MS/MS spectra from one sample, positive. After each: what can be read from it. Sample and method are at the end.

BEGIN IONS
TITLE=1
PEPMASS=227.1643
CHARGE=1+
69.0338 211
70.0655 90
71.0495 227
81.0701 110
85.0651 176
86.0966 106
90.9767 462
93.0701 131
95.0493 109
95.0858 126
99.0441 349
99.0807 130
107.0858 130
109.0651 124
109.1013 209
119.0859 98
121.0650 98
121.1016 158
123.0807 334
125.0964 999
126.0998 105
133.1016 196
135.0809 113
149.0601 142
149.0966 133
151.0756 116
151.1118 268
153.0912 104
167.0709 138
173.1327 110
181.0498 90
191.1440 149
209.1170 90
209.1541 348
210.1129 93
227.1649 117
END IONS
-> Losses from the precursor: H2O to 209.1541, 2 H2O to 191.1440, 3 H2O to 173.1327. By mass alone: 153.0912 C9H13O2+, 151.1118 C10H15O+, 125.0964 C8H13O+, 123.0807 C8H11O+, 121.1016 C9H13+, 109.1013 C8H13+, 109.0651 C7H9O+, 107.0858 C8H11+, 99.0807 C6H11O+, 99.0441 C5H7O2+, 95.0858 C7H11+, 95.0493 C6H7O+, 93.0701 C7H9+, 85.0651 C5H9O+, 81.0701 C6H9+, 71.0495 C4H7O+, 69.0338 C4H5O+. Eluted at 1.9 min.

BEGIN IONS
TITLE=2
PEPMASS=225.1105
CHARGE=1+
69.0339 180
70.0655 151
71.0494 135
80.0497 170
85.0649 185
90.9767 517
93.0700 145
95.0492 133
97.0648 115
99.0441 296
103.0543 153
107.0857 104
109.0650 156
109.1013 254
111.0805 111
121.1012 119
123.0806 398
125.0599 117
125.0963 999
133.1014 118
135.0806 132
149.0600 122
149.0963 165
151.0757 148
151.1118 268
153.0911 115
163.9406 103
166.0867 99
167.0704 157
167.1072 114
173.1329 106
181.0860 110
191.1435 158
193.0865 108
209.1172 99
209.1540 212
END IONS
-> By mass alone: 166.0867 C9H12NO2+, 151.1118 C10H15O+, 151.0757 C9H11O2+, 149.0963 C10H13O+, 135.0806 C9H11O+, 133.1014 C10H13+, 125.0963 C8H13O+, 125.0599 C7H9O2+, 123.0806 C8H11O+, 121.1012 C9H13+, 111.0805 C7H11O+, 109.1013 C8H13+, 109.0650 C7H9O+, 107.0857 C8H11+, 103.0543 C8H7+, 99.0441 C5H7O2+, 97.0648 C6H9O+, 95.0492 C6H7O+, 93.0700 C7H9+, 85.0649 C5H9O+, 80.0497 C5H6N+, 71.0494 C4H7O+, 70.0655 C4H8N+, 69.0339 C4H5O+. Often a marker: 70.0655 (proline immonium); isomers are possible. Eluted at 2.0 min.

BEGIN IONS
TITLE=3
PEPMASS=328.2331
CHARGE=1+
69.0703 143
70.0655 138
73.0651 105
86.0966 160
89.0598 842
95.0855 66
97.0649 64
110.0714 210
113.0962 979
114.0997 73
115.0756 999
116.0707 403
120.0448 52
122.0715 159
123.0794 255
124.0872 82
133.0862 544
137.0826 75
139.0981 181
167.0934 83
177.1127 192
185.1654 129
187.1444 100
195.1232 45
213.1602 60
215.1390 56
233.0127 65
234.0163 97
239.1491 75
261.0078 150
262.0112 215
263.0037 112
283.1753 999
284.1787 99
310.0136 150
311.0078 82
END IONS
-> Best ion formula, uncertain: C14H34NO7+. Class: Organooxygen compounds. A better scan would help confirm this. Eluted at 2.0 min.
Assigned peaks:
m/z 69.0703 C5H9+
m/z 73.0651 C4H9O+
m/z 89.0598 C4H9O2+
m/z 95.0855 C7H11+
m/z 97.0649 C6H9O+
m/z 113.0962 C7H13O+
m/z 115.0756 C6H11O2+
m/z 133.0862 C6H13O3+
m/z 177.1127 C8H17O4+
m/z 195.1232 C8H19O5+
m/z 239.1491 C10H23O6+ loss of C4H11NO
m/z 283.1753 C12H27O7+ loss of C2H7N

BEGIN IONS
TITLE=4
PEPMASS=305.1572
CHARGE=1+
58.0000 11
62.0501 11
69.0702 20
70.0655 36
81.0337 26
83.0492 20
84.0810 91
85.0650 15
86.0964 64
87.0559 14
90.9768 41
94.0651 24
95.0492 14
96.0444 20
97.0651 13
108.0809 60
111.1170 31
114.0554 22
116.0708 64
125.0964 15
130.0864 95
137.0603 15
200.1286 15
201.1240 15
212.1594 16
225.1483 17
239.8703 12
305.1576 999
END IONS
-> Formula candidates: C10H21N6O5+ (84% of fragment height). Under C10H21N6O5+: fragments: 130.0864 C6H12NO2+, 116.0708 C5H10NO2+, 114.0554 C5H8NO2+, 108.0809 C7H10N+, 97.0651 C6H9O+, 96.0444 C5H6NO+, 95.0492 C6H7O+, 94.0651 C6H8N+, 87.0559 C3H7N2O+, 86.0964 C5H12N+, 85.0650 C5H9O+, 84.0810 C5H10N+, 83.0492 C5H7O+, 81.0337 C5H5O+, 70.0655 C4H8N+, 69.0702 C5H9+. Eluted at 2.0 min.

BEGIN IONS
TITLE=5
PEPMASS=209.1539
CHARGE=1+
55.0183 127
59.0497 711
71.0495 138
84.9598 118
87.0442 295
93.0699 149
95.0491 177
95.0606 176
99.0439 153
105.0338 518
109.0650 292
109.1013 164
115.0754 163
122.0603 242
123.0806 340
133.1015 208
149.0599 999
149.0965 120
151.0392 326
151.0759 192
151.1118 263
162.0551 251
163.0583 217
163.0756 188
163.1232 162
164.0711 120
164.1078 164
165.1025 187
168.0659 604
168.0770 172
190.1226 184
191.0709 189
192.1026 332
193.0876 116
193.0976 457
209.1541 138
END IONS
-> Best ion formula, uncertain: C13H21O2+. Eluted at 2.0 min.

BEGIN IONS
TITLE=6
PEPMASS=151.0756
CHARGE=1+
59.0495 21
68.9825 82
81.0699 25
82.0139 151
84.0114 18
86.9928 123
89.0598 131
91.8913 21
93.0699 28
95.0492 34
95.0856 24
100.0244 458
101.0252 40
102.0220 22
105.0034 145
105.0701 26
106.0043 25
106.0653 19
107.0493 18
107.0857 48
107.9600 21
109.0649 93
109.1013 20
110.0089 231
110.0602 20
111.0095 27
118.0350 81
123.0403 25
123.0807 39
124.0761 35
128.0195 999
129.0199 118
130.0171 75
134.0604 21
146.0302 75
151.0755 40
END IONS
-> Best ion formula, uncertain: C9H11O2+. A better scan would help confirm this. Some main peaks are unassigned, so the spectrum may be mixed. Eluted at 2.0 min.

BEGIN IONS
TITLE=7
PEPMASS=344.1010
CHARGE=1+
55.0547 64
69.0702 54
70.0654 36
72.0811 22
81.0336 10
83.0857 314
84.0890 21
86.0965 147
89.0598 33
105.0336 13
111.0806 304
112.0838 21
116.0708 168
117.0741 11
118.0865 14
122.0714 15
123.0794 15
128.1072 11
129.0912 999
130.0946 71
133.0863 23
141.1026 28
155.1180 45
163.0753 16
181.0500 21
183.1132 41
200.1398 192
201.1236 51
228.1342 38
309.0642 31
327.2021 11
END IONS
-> Formula candidates: C14H19ClN3O5+ (96% of fragment height). By mass alone: 129.0912 C7H13O2+, 116.0708 C5H10NO2+, 111.0806 C7H11O+, 86.0965 C5H12N+, 83.0857 C6H11+, 69.0702 C5H9+, 55.0547 C4H7+. Eluted at 2.0 min.

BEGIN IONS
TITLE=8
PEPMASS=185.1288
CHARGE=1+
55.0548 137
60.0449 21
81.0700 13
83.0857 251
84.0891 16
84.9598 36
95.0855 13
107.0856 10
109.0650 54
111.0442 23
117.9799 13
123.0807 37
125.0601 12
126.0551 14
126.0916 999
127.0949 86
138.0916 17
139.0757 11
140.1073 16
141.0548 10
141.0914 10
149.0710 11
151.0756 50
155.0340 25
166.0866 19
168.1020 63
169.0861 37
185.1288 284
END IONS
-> Likely formula C9H16N2O2 ([M+H]+, ion C9H17N2O2+). Eluted at 2.0 min.
Assigned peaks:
m/z 55.0548 C4H7+
m/z 83.0857 C6H11+
m/z 109.0650 C7H9O+ loss of C2H8N2O
m/z 126.0916 C7H12NO+ loss of C2H5NO
m/z 168.1020 C9H14NO2+ loss of NH3
m/z 185.1288 precursor

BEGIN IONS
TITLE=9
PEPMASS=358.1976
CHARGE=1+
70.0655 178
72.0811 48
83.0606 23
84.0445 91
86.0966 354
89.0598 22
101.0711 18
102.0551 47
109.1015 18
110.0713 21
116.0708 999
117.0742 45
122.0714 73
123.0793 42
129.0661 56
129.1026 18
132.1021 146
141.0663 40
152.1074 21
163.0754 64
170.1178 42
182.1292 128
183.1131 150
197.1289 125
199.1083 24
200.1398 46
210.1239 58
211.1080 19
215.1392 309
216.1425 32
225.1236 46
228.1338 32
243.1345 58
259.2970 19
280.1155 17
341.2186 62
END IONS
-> [M+H]+ of C16H27N3O6; a weak lead is Glu-Ile-Pro, CCC(C)C(NC(=O)C(N)CCC(=O)O)C(=O)N1CCCC1C(=O)O or something close to it. Class: Carboxylic acids and derivatives. Eluted at 2.0 min.
Assigned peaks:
m/z 70.0655 C4H8N+
m/z 72.0811 C4H10N+
m/z 84.0445 C4H6NO+
m/z 86.0966 C5H12N+
m/z 102.0551 C4H8NO2+
m/z 116.0708 C5H10NO2+
m/z 122.0714 C6H8N3+
m/z 129.0661 C5H9N2O2+
m/z 132.1021 C6H14NO2+
m/z 141.0663 C6H9N2O2+
m/z 163.0754 C10H11O2+
m/z 170.1178 C9H16NO2+
m/z 182.1292 C9H16N3O+
m/z 183.1131 C9H15N2O2+
m/z 197.1289 C10H17N2O2+
m/z 200.1398 C9H18N3O2+
m/z 210.1239 C10H16N3O2+
m/z 215.1392 C10H19N2O3+
m/z 225.1236 C11H17N2O3+
m/z 243.1345 C11H19N2O4+
Structure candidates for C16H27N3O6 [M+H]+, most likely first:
Glu-Ile-Pro, CCC(C)C(NC(=O)C(N)CCC(=O)O)C(=O)N1CCCC1C(=O)O (23%)
Glu-Leu-Pro, CC(C)CC(NC(=O)C(N)CCC(=O)O)C(=O)N1CCCC1C(=O)O (11%)
none of these (66%)

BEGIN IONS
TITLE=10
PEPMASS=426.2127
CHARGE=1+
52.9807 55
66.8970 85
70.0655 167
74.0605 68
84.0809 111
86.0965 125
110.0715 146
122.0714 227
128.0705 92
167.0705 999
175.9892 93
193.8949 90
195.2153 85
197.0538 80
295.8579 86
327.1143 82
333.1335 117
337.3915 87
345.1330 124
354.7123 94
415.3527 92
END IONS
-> Best ion formula, uncertain: C21H32NO8+. A better scan would help confirm this. Eluted at 2.0 min.
Assigned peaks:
m/z 70.0655 C4H8N+
m/z 74.0605 C3H8NO+
m/z 84.0809 C5H10N+
m/z 86.0965 C5H12N+
m/z 128.0705 C6H10NO2+
m/z 167.0705 C9H11O3+
m/z 333.1335 C18H21O6+ loss of C3H11NO2
m/z 345.1330 C19H21O6+ loss of C2H11NO2

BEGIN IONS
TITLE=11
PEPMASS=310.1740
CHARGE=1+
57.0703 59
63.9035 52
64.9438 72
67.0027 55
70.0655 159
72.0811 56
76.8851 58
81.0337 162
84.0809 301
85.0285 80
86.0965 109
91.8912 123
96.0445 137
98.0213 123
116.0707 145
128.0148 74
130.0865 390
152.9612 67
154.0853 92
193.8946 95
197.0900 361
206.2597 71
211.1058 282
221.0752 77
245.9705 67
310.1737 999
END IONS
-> Likely formula C13H25N3O4 ([M+Na]+, ion C13H25N3NaO4+). Another ion of the same compound would help confirm this. Eluted at 2.0 min.
Assigned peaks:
m/z 57.0703 C4H9+
m/z 67.0027 H3O4+
m/z 70.0655 C4H8N+
m/z 72.0811 C4H10N+
m/z 81.0337 C5H5O+
m/z 84.0809 C5H10N+
m/z 85.0285 C4H5O2+
m/z 86.0965 C5H12N+
m/z 96.0445 C5H6NO+
m/z 98.0213 C2H5NNaO2+
m/z 116.0707 C5H10NO2+
m/z 130.0865 C6H12NO2+
m/z 197.0900 C7H14N2NaO3+
m/z 211.1058 C8H16N2NaO3+ loss of C5H9NO
m/z 310.1737 precursor

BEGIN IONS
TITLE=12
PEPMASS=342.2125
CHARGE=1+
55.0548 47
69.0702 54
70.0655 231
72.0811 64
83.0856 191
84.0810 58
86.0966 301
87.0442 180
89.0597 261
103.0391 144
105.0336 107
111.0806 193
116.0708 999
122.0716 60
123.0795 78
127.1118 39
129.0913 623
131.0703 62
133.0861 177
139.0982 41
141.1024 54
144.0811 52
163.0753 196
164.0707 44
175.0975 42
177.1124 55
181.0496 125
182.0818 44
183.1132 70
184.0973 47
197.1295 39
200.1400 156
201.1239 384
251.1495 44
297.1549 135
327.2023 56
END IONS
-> Best ion formula, uncertain: C14H32NO8+. A better scan would help confirm this. Eluted at 2.0 min.
Assigned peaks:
m/z 55.0548 C4H7+
m/z 69.0702 C5H9+
m/z 70.0655 C4H8N+
m/z 72.0811 C4H10N+
m/z 83.0856 C6H11+
m/z 84.0810 C5H10N+
m/z 86.0966 C5H12N+
m/z 87.0442 C4H7O2+
m/z 89.0597 C4H9O2+
m/z 103.0391 C4H7O3+
m/z 105.0336 C7H5O+
m/z 111.0806 C7H11O+
m/z 116.0708 C5H10NO2+
m/z 129.0913 C7H13O2+
m/z 131.0703 C6H11O3+
m/z 133.0861 C6H13O3+
m/z 144.0811 C10H10N+
m/z 163.0753 C10H11O2+
m/z 164.0707 C9H10NO2+
m/z 175.0975 C8H15O4+
m/z 177.1124 C8H17O4+
m/z 181.0496 C9H9O4+
m/z 182.0818 C9H12NO3+
m/z 184.0973 C9H14NO3+
m/z 251.1495 C11H23O6+ loss of C3H9NO2
m/z 297.1549 C12H25O8+ loss of C2H7N

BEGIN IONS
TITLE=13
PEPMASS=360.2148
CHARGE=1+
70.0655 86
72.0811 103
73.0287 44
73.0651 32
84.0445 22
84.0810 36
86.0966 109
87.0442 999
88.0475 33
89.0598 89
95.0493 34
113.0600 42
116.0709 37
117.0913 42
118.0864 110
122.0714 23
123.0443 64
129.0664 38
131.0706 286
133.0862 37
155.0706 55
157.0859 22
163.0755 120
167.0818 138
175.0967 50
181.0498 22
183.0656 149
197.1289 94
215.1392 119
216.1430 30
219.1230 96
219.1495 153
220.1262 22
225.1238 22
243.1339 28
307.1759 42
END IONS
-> By mass alone: 167.0818 C8H11N2O2+, 155.0706 C8H11O3+, 131.0706 C6H11O3+, 123.0443 C7H7O2+, 118.0864 C5H12NO2+, 89.0598 C4H9O2+, 87.0442 C4H7O2+, 86.0966 C5H12N+, 72.0811 C4H10N+, 70.0655 C4H8N+. Eluted at 2.1 min.

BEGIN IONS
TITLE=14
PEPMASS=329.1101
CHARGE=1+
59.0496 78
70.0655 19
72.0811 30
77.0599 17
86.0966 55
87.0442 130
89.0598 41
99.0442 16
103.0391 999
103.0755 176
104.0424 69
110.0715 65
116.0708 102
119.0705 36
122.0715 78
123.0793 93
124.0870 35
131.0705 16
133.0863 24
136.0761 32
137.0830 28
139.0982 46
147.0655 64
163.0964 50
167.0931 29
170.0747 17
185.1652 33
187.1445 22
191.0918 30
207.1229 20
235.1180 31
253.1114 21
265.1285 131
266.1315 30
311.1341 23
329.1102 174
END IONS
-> By mass alone: 147.0655 C6H11O4+, 122.0715 C6H8N3+, 116.0708 C5H10NO2+, 110.0715 C5H8N3+, 103.0755 C5H11O2+, 103.0391 C4H7O3+, 87.0442 C4H7O2+, 86.0966 C5H12N+, 59.0496 C3H7O+. Eluted at 2.1 min.

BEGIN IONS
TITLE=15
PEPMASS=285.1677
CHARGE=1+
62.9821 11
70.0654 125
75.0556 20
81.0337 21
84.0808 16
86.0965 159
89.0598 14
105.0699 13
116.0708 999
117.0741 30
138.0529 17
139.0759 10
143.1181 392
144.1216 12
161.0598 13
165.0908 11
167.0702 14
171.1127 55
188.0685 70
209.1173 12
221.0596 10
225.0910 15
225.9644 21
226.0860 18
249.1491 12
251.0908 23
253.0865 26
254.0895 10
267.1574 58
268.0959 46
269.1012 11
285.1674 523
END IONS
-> Formula candidates: C11H21N6O3+ (70% of fragment height). By mass alone: 143.1181 C7H15N2O+, 86.0965 C5H12N+, 70.0654 C4H8N+. Often a marker: 86.0965 (leucine or isoleucine immonium); isomers are possible. Eluted at 2.1 min.

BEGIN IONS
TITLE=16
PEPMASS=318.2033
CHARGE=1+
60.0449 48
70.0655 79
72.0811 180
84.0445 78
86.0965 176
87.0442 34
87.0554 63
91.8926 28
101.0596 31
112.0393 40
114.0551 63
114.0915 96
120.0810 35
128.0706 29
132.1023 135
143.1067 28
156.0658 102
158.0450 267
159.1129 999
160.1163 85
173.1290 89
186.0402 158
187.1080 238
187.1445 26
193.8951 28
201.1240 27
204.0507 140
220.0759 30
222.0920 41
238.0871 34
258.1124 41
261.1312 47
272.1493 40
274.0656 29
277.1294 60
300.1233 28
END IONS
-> Likely formula C14H27N3O5 ([M+H]+, ion C14H28N3O5+). A better scan would help confirm this. Eluted at 2.1 min.
Assigned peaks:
m/z 60.0449 C2H6NO+
m/z 70.0655 C4H8N+
m/z 72.0811 C4H10N+
m/z 84.0445 C4H6NO+
m/z 86.0965 C5H12N+
m/z 87.0554 C3H7N2O+
m/z 114.0551 C5H8NO2+
m/z 114.0915 C6H12NO+
m/z 132.1023 C6H14NO2+
m/z 156.0658 C7H10NO3+
m/z 158.0450 C6H8NO4+
m/z 159.1129 C7H15N2O2+
m/z 173.1290 C8H17N2O2+
m/z 187.1080 C8H15N2O3+

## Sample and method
Species: Homo sapiens
MS platform: Q Exactive
Study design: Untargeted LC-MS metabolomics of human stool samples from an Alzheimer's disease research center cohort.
Material: stool
Data set: U19 Stanford ADRC Samples
Repository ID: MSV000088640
